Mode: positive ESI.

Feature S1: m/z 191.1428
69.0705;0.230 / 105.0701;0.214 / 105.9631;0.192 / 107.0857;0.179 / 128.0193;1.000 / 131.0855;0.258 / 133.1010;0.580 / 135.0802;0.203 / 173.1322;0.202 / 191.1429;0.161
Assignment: Ion formula C13H19O+; adduct and structure open. Estimated probability 0.99. Eluted at 200 s.
Peak formulas, by exact mass: 69.0705 C5H9+; 105.0701 C8H9+ (loss of C5H10O); 107.0857 C8H11+ (loss of C5H8O); 131.0855 C10H11+ (loss of C3H8O); 133.1010 C10H13+ (loss of C3H6O); 135.0802 C9H11O+ (loss of C4H8); 173.1322 C13H17+ (loss of H2O); 191.1429 precursor

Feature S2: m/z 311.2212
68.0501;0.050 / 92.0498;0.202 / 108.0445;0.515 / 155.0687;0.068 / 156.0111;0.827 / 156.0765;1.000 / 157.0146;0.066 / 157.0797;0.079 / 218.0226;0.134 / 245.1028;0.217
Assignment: Ion formula C18H31O4+; adduct and structure open. This scan alone may not settle the call. Some main peaks are unassigned, so the spectrum may be mixed. Eluted at 201 s.

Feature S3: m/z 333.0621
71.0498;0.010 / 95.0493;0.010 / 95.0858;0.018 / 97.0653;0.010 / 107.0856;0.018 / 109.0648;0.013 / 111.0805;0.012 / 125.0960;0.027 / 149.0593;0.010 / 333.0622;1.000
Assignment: [M+Na]+ of C12H14N4O4S, probably Sulfadimethoxine, COc1cc(NS(=O)(=O)c2ccc(N)cc2)nc(OC)n1. Likely class: Benzene and substituted derivatives. This ion alone may not settle the call. Estimated probability 0.74. Eluted at 204 s.
Peak formulas, by exact mass: 71.0498 C4H7O+; 95.0493 C6H7O+; 95.0858 C7H11+; 97.0653 C6H9O+; 107.0856 C8H11+; 109.0648 C7H9O+; 111.0805 C7H11O+; 125.0960 C8H13O+; 149.0593 C9H9O2+; 333.0622 precursor

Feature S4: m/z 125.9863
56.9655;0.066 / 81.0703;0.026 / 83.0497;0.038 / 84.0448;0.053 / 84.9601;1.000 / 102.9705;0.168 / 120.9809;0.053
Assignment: Probably not a sample metabolite as such: calcium adduct ion, CaC3H4NO2+. Estimated probability 0.65. Eluted at 206 s.

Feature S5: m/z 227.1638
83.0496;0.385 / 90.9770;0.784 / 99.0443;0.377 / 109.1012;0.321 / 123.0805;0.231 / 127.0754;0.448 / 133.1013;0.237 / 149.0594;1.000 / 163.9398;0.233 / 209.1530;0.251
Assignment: Ion C13H23O3+, likely [M+H]+ of C13H22O3; structure open. Estimated probability 0.95. Eluted at 200 s.
Peak formulas, by exact mass: 83.0496 C5H7O+; 99.0443 C5H7O2+; 109.1012 C8H13+; 123.0805 C8H11O+; 127.0754 C7H11O2+; 133.1013 C10H13+ (loss of C3H10O3); 209.1530 C13H21O2+ (loss of H2O)

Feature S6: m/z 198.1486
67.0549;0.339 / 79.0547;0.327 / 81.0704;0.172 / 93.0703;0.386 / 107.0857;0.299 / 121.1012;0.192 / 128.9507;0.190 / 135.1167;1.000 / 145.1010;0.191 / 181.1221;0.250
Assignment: Ion formula probably C11H20NO2+. Estimated probability 0.88. Eluted at 195 s.
Peak formulas, by exact mass: 67.0549 C5H7+; 79.0547 C6H7+; 81.0704 C6H9+; 93.0703 C7H9+; 107.0857 C8H11+ (loss of C3H9NO2); 121.1012 C9H13+ (loss of C2H7NO2); 135.1167 C10H15+ (loss of CH5NO2); 145.1010 C11H13+ (loss of 2 H2O + NH3); 181.1221 C11H17O2+ (loss of NH3)

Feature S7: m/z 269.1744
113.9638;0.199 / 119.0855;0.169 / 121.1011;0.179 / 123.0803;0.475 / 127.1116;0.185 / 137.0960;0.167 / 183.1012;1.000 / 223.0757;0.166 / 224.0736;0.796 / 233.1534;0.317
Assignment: Ion C15H25O4+, likely [M+H]+ of C15H24O4; structure open. Estimated probability 0.79. Eluted at 202 s.
Peak formulas, by exact mass: 119.0855 C9H11+; 121.1011 C9H13+; 123.0803 C8H11O+; 127.1116 C8H15O+; 137.0960 C9H13O+; 183.1012 C10H15O3+ (loss of C5H10O); 233.1534 C15H21O2+ (loss of 2 H2O)

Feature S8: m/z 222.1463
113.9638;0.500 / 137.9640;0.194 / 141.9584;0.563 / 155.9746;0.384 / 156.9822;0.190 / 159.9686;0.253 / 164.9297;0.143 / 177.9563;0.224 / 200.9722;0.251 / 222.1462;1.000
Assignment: Ion formula C11H21NNaO2+; adduct and structure open. This ion alone may not settle the call. Some main peaks are unassigned, so the spectrum may be mixed. Eluted at 205 s.

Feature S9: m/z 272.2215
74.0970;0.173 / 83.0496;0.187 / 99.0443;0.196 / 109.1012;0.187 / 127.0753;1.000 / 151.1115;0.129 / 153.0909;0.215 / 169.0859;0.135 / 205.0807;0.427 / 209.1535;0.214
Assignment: Ion formula probably C15H30NO3+. Estimated probability 0.73. Eluted at 195 s.
Peak formulas, by exact mass: 83.0496 C5H7O+; 99.0443 C5H7O2+; 109.1012 C8H13+; 127.0753 C7H11O2+; 209.1535 C13H21O2+ (loss of C2H9NO)

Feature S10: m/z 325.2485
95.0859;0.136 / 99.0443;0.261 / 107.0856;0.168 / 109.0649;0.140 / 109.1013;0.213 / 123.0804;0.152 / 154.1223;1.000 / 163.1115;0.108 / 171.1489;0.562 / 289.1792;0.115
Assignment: Ion C18H33N2O3+, likely [M+H]+ of C18H32N2O3; structure open. Estimated probability 0.88. Eluted at 197 s.
Peak formulas, by exact mass: 95.0859 C7H11+; 99.0443 C5H7O2+; 107.0856 C8H11+; 109.0649 C7H9O+; 109.1013 C8H13+; 123.0804 C8H11O+; 154.1223 C9H16NO+; 163.1115 C11H15O+; 171.1489 C9H19N2O+

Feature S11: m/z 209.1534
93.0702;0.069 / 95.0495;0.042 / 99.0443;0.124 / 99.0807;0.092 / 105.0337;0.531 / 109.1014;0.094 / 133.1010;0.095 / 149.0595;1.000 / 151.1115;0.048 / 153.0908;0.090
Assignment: Ion C13H21O2+, likely [M+H]+ of C13H20O2; structure open. Some main peaks are unassigned, so the spectrum may be mixed. Eluted at 196 s.

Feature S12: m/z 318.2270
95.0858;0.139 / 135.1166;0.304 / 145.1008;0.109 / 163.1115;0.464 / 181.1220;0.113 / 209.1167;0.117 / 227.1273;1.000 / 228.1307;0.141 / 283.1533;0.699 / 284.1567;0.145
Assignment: Ion C16H32NO5+, likely [M+NH4]+ of C16H28O5; structure open. Some main peaks are unassigned, so the spectrum may be mixed. Eluted at 200 s.

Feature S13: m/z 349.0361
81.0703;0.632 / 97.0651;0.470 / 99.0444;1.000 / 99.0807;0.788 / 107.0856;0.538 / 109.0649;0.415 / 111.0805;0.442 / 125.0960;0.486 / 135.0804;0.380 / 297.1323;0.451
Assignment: [M+K]+ of C12H14N4O4S, probably Sulfadimethoxine, COc1cc(NS(=O)(=O)c2ccc(N)cc2)nc(OC)n1. Likely class: Benzene and substituted derivatives. This ion alone may not settle the call. Estimated probability 0.70. Eluted at 204 s.
Peak formulas, by exact mass: 81.0703 C6H9+; 97.0651 C6H9O+; 99.0444 C5H7O2+; 99.0807 C6H11O+; 107.0856 C8H11+; 109.0649 C7H9O+; 111.0805 C7H11O+; 125.0960 C8H13O+; 135.0804 C9H11O+

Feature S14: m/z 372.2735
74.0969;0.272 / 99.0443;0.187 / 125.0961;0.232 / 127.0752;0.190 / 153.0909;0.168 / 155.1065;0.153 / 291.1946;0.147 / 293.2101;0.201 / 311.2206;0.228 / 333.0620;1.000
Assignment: Ion formula probably C20H38NO5+. This scan alone may not settle the call. Estimated probability 0.83. Eluted at 203 s.
Peak formulas, by exact mass: 99.0443 C5H7O2+; 125.0961 C8H13O+; 127.0752 C7H11O2+; 153.0909 C9H13O2+; 155.1065 C9H15O2+

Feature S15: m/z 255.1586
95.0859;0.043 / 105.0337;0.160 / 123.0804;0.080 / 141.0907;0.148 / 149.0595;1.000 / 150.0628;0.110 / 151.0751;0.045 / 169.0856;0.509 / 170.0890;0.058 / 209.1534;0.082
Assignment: Ion C14H23O4+, likely [M+H]+ of C14H22O4; structure open. Some main peaks are unassigned, so the spectrum may be mixed. Eluted at 199 s.

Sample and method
Sample origin: Homo sapiens
Instrument: Q Exactive
Study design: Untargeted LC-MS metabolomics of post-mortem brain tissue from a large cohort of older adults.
This injection: material: brain tissue
Title: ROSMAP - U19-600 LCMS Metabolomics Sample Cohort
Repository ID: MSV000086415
